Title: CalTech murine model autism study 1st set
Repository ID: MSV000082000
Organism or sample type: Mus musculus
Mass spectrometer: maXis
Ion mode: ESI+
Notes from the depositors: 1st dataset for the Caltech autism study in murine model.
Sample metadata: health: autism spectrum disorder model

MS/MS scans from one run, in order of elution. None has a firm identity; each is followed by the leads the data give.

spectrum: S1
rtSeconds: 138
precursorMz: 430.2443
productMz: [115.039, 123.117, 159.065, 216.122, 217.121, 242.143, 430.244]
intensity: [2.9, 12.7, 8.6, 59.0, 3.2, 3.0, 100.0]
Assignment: Peaks explained: 217.121 C14H17O2+, 216.122 C10H18NO4+, 159.065 C7H11O4+, 123.117 C9H15+, 115.039 C5H7O3+. Likely COC(=O)CCC(=O)OCCN1C(C)(C)CC(OC(=O)CCC(=O)OC)CC1(C)C (C21H35NO8, [M+H]+).
Structure candidates for C21H35NO8 [M+H]+, most likely first: COC(=O)CCC(=O)OCCN1C(C)(C)CC(OC(=O)CCC(=O)OC)CC1(C)C 0.75; not listed 0.25

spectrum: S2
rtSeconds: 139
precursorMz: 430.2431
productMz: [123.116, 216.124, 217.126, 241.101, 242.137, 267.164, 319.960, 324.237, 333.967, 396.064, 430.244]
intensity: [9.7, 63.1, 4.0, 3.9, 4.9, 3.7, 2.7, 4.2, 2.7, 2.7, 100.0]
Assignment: Ion formula C21H36NO8+; adduct and structure open. A better scan would help confirm this.

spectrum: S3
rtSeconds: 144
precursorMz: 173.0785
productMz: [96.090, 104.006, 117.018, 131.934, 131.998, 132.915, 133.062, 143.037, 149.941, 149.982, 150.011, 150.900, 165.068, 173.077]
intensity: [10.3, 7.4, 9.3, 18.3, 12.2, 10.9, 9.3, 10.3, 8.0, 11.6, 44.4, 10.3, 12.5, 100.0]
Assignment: Tentative composition C6H14NaO4+. The call may need more than this one scan. Some main peaks are unassigned, so the spectrum may be mixed.

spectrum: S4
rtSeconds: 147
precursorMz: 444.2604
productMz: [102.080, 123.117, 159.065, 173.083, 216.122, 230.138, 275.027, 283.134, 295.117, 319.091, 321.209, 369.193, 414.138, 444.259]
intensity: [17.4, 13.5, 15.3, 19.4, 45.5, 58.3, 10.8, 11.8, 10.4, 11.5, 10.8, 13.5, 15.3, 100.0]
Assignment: Fragment formulas: 230.138 C12H16N5+, 216.122 C11H14N5+. Tentative composition C24H30N9+.

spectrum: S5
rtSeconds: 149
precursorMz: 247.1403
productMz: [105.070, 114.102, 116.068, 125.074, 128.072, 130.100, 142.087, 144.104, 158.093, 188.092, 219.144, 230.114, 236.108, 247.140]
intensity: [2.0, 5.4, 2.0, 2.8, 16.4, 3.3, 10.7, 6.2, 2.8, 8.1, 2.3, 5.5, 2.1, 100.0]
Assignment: Neutral losses: NH3 to 230.114, CO to 219.144. Main product ions: 230.114 C9H16N3O4+, 188.092 C8H14NO4+. Likely formula C9H18N4O4 ([M+H]+, ion C9H19N4O4+).

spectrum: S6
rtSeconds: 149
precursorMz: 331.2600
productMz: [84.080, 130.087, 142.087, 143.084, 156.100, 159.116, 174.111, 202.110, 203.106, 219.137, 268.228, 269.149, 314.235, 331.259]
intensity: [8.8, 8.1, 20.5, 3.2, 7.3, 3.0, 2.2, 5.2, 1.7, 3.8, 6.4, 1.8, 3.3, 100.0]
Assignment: Tentative composition C17H35N2O4+. A better scan would help confirm this.

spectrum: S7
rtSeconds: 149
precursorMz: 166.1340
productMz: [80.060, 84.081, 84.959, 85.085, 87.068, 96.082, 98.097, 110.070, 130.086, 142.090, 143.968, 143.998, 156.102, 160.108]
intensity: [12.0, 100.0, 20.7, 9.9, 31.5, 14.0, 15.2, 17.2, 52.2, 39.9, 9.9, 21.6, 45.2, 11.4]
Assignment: Tentative composition C9H16N3+. Some main peaks are unassigned, so the spectrum may be mixed.

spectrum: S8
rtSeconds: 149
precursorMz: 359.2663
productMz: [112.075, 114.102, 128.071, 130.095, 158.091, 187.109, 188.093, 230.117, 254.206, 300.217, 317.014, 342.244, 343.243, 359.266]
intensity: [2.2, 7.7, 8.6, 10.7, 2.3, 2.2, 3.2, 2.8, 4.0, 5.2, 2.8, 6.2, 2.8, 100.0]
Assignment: No formula scored well. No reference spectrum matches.

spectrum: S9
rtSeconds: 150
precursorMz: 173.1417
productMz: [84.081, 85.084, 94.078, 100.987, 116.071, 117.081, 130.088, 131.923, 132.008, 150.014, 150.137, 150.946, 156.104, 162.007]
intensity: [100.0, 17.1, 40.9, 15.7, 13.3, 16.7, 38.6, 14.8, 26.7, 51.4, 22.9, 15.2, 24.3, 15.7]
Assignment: No formula scored well. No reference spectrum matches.

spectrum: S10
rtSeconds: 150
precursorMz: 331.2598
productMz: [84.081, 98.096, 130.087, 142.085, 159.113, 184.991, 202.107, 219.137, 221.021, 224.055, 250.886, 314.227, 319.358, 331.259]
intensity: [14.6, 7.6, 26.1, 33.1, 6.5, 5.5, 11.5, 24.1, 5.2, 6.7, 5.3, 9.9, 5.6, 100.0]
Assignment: Ion formula C17H35N2O4+; adduct and structure open. A better scan would help confirm this.

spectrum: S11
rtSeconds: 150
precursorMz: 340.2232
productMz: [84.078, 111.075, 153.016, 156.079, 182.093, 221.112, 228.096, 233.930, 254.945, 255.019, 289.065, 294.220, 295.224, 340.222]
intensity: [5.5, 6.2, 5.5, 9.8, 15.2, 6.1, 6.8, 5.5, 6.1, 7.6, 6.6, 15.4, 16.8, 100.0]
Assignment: Ion formula C17H30N3O4+; adduct and structure open. A better scan would help confirm this.

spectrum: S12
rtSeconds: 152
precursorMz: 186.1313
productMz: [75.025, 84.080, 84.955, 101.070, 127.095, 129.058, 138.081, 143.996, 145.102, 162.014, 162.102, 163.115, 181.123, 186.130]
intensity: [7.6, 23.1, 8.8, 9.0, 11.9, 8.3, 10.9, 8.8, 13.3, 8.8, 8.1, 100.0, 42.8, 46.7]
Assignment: No formula scored well. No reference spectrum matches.

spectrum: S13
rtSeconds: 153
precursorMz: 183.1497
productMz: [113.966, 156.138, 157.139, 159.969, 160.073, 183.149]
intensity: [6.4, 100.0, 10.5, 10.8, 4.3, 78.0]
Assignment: Neutral losses: HCN to 156.138. Likely formula C10H18N2O ([M+H]+, ion C10H19N2O+). A better scan would help confirm this.

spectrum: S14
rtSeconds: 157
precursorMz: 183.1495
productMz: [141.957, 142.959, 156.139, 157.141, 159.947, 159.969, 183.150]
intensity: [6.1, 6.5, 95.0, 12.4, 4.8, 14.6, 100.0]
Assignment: Neutral losses: HCN to 156.139. Likely formula C10H18N2O ([M+H]+, ion C10H19N2O+). A better scan would help confirm this.

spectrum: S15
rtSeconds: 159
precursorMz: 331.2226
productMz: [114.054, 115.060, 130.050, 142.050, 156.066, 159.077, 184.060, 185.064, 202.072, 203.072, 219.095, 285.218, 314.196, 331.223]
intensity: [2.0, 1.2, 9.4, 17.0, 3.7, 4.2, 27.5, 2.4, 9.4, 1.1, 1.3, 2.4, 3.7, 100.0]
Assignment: Neutral losses: NH3 to 314.196. Tentative composition C16H31N2O5+. Another ion of the same compound would help confirm this.
